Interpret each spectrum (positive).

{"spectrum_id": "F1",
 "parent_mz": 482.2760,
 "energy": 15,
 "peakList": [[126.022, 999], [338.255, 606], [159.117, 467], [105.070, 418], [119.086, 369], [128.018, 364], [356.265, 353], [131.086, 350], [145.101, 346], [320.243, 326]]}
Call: By mass alone: 159.117 C12H15+, 145.101 C11H13+, 131.086 C10H11+, 119.086 C9H11+, 105.070 C8H9+. No formula scored well. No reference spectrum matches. tR 10.5 min.

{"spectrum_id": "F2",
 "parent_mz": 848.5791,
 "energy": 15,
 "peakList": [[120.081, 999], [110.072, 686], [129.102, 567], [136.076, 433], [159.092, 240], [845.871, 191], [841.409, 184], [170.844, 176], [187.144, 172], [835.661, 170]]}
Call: By mass alone: 159.092 C10H11N2+, 136.076 C8H10NO+, 129.102 C6H13N2O+, 120.081 C8H10N+. No formula scored well. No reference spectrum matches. The spectrum may be mixed. tR 10.5 min.

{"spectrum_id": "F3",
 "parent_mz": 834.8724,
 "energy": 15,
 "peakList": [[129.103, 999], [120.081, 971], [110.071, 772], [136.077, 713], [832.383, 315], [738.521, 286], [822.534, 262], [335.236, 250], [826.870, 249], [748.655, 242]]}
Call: By mass alone: 129.103 C6H13N2O+, 120.081 C8H10N+, 110.071 C5H8N3+. No formula scored well. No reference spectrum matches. The spectrum may be mixed. tR 10.6 min.

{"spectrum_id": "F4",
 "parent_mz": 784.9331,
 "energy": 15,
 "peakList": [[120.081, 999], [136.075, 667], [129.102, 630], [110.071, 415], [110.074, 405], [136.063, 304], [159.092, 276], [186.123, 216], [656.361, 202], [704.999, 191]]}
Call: By mass alone: 159.092 C10H11N2+, 120.081 C8H10N+, 110.071 C5H8N3+. No formula scored well. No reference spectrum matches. The spectrum may be mixed. tR 10.6 min.

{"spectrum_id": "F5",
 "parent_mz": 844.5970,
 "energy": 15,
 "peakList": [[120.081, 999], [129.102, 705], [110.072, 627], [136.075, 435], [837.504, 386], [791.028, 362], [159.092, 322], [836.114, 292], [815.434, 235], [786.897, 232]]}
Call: By mass alone: 159.092 C10H11N2+, 129.102 C6H13N2O+, 120.081 C8H10N+. No formula scored well. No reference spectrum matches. The spectrum may be mixed. tR 10.6 min.

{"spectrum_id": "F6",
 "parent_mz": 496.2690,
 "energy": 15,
 "peakList": [[335.236, 999], [317.226, 458, "C24H29+"], [126.022, 364, "C2H8NO3S+"], [353.247, 355, "C24H33O2+"], [235.148, 340, "C18H19+"], [227.142, 325, "C16H19O+"], [460.249, 305], [336.239, 197], [183.117, 186, "C14H15+"], [209.132, 184, "C16H17+"]]}
Call: Composition C26H42NO6S+; not identified further. Confidence 1.00. tR 10.6 min.

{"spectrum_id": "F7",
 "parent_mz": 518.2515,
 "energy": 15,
 "peakList": [[148.004, 999], [393.236, 640, "C22H35NO3S+•"], [518.251, 437, "C26H41NNaO6S+ precursor"], [484.246, 274], [263.826, 230], [500.237, 101], [394.237, 97], [395.246, 88], [209.137, 84, "C13H21S+"], [395.257, 71, "C24H36NaO3+"]]}
Call: Ion formula probably C26H41NNaO6S+. Confidence 0.80. tR 10.7 min.

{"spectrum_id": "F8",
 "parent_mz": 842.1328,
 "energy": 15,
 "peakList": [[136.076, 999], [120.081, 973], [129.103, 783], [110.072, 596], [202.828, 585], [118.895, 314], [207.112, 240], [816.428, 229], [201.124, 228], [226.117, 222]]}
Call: By mass alone: 136.076 C8H10NO+, 129.103 C6H13N2O+, 120.081 C8H10N+. No formula scored well. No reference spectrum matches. The spectrum may be mixed. tR 10.7 min.

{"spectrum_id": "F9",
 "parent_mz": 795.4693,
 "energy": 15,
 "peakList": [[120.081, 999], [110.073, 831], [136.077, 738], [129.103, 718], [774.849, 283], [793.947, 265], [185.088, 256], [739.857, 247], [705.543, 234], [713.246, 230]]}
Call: By mass alone: 129.103 C6H13N2O+, 120.081 C8H10N+. No formula scored well. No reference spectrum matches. The spectrum may be mixed. tR 10.7 min.

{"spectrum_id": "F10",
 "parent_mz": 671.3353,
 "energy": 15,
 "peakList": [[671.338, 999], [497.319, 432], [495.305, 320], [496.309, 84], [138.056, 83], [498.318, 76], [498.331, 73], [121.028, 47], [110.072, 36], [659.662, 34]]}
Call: Precursor loses C6H8O6 to 495.305. By mass alone: 138.056 C7H8NO2+. No formula scored well. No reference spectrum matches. tR 10.8 min.

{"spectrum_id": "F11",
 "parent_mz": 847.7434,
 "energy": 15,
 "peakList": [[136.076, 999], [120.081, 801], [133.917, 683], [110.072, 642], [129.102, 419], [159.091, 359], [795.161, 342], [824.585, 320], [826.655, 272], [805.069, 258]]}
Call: By mass alone: 159.091 C10H11N2+, 136.076 C8H10NO+, 120.081 C8H10N+. No formula scored well. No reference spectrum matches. The spectrum may be mixed. tR 10.8 min.

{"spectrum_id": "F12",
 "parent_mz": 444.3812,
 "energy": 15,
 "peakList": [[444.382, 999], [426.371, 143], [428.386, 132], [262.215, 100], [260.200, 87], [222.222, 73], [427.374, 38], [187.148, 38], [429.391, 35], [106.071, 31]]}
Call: No formula scored well. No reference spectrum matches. tR 11.0 min.

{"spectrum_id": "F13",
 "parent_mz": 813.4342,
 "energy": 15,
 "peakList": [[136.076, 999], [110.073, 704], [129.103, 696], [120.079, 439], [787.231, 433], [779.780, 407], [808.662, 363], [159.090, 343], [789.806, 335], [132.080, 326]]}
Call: By mass alone: 136.076 C8H10NO+, 132.080 C9H10N+, 129.103 C6H13N2O+. No formula scored well. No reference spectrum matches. The spectrum may be mixed. tR 11.0 min.

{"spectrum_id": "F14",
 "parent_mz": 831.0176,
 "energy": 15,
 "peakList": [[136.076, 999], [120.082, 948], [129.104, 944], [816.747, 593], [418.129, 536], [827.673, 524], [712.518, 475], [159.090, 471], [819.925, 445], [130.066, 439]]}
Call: By mass alone: 136.076 C8H10NO+, 130.066 C9H8N+, 120.082 C8H10N+. No formula scored well. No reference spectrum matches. The spectrum may be mixed. tR 11.0 min.

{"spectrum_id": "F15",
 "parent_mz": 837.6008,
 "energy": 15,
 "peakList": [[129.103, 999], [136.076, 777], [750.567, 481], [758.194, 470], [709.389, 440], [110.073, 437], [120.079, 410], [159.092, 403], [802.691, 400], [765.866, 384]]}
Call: By mass alone: 159.092 C10H11N2+, 136.076 C8H10NO+, 129.103 C6H13N2O+. No formula scored well. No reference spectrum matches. The spectrum may be mixed. tR 11.0 min.

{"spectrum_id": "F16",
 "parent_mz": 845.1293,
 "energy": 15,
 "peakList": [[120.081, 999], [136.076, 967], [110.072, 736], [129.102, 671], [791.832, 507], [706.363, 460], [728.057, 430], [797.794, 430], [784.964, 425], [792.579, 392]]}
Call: By mass alone: 136.076 C8H10NO+, 129.102 C6H13N2O+, 120.081 C8H10N+. No formula scored well. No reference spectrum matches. The spectrum may be mixed. tR 11.1 min.

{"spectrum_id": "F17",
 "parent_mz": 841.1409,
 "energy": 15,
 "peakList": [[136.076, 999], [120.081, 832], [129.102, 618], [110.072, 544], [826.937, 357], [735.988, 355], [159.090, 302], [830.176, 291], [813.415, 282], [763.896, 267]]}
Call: By mass alone: 136.076 C8H10NO+, 129.102 C6H13N2O+, 120.081 C8H10N+. No formula scored well. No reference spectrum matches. The spectrum may be mixed. tR 11.1 min.

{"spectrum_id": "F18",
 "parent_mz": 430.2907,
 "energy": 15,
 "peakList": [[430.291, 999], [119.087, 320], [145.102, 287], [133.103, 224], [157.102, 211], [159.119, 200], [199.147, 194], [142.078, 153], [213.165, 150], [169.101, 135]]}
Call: By mass alone: 169.101 C13H13+, 157.102 C12H13+, 145.102 C11H13+. No formula scored well. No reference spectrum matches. tR 11.1 min.

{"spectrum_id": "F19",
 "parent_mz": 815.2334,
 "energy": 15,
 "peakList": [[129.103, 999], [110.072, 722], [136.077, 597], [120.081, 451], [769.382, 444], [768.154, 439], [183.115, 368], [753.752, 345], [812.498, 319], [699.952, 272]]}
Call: By mass alone: 120.081 C8H10N+. No formula scored well. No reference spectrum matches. The spectrum may be mixed. tR 11.2 min.

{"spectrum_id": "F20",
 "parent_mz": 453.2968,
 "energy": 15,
 "peakList": [[145.101, 999, "C11H13+"], [159.117, 968, "C12H15+"], [173.132, 951, "C13H17+"], [119.086, 768, "C9H11+"], [133.102, 725, "C10H13+"], [105.070, 690, "C8H9+"], [187.149, 684, "C14H19+"], [411.326, 532], [175.148, 502, "C13H19+"], [171.116, 482]]}
Call: Ion formula probably C29H41O4+. Confidence 0.54. The spectrum may be mixed. tR 11.2 min.

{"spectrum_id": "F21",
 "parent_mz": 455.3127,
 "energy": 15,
 "peakList": [[145.101, 999, "C11H13+"], [415.299, 752], [171.118, 601, "C13H15+"], [119.086, 598, "C9H11+"], [455.317, 580, "C29H43O4+ precursor"], [131.086, 548, "C10H11+"], [133.102, 532, "C10H13+"], [159.117, 521, "C12H15+"], [173.132, 482, "C13H17+"], [105.069, 427, "C8H9+"]]}
Call: Ion formula probably C29H43O4+. Confidence 0.54. tR 11.2 min.

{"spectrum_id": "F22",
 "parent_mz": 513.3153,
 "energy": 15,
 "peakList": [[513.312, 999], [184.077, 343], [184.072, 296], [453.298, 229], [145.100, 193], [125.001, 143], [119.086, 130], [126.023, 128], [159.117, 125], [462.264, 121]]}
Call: Precursor loses C2H4O2 to 453.298. By mass alone: 159.117 C12H15+, 119.086 C9H11+. No formula scored well. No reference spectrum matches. tR 11.3 min.

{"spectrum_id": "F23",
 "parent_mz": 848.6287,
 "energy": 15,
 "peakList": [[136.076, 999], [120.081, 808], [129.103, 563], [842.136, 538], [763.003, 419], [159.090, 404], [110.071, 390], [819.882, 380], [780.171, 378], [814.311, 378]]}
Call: By mass alone: 136.076 C8H10NO+, 129.103 C6H13N2O+, 120.081 C8H10N+. No formula scored well. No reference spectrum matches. The spectrum may be mixed. tR 11.3 min.

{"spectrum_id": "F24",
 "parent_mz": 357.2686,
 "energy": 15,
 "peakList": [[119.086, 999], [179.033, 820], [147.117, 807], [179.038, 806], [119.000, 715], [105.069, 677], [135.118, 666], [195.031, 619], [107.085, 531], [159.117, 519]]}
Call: By mass alone: 147.117 C11H15+, 119.086 C9H11+, 107.085 C8H11+, 105.069 C8H9+. No formula scored well. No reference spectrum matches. tR 11.6 min.

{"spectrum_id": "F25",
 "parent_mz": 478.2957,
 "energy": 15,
 "peakList": [[126.023, 999, "C2H8NO3S+"], [147.117, 541, "C11H15+"], [279.992, 484], [478.301, 361, "C27H44NO4S+ precursor"], [337.248, 328], [119.085, 275, "C9H11+"], [105.071, 239, "C8H9+"], [199.148, 236, "C15H19+"], [185.133, 217, "C14H17+"], [159.115, 199]]}
Call: Ion formula probably C27H44NO4S+. Confidence 0.69. tR 11.7 min.

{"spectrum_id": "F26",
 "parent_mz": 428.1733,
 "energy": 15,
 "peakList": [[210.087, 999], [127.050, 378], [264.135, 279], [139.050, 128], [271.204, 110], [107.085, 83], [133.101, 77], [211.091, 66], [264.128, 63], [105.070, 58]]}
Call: By mass alone: 139.050 C6H7N2O2+, 133.101 C10H13+, 127.050 C5H7N2O2+, 105.070 C8H9+. No formula scored well. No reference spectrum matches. tR 11.7 min.

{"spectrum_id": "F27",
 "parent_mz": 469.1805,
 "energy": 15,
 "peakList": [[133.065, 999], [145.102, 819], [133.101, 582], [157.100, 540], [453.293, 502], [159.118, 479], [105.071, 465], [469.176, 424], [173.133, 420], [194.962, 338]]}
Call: By mass alone: 173.133 C13H17+, 145.102 C11H13+, 133.101 C10H13+. No formula scored well. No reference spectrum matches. tR 11.8 min.

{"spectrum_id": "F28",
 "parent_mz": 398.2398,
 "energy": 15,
 "peakList": [[398.240, 999, "C21H33N3NaO3+ precursor"], [179.033, 27, "C7H5N3O3+•"], [195.027, 26], [121.016, 16], [197.045, 15, "C10H8NNaO2+•"], [105.070, 10, "C8H9+"], [118.998, 9, "C4H2NNaO2+•"], [319.200, 9, "C16H28N2NaO3+ loss of C5H5N"], [159.117, 9, "C12H15+"], [107.086, 9, "C8H11+"]]}
Call: [M+Na]+ of C21H33N3O3; best candidate, uncertain: CC(C)(C)C(=O)Nc1cc(NC(=O)C(C)(C)C)cc(NC(=O)C(C)(C)C)c1. Another ion of the same compound would help confirm this. Confidence 0.65. tR 11.9 min.

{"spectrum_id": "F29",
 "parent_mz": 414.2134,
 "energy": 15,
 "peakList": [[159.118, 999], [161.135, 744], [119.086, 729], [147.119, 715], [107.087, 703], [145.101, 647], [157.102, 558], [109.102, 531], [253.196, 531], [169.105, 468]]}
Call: Composition C21H33KN3O3+; not identified further. Another ion of the same compound would help confirm this. The spectrum may be mixed. tR 11.9 min.

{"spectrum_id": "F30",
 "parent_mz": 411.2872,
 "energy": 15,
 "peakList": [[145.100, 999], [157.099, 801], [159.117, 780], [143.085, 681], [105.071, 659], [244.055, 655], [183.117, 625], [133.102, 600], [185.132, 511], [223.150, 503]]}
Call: Ion formula probably C27H39O3+. tR 11.9 min.

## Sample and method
Mass spectrometer: Waters SYNAPT G2-S
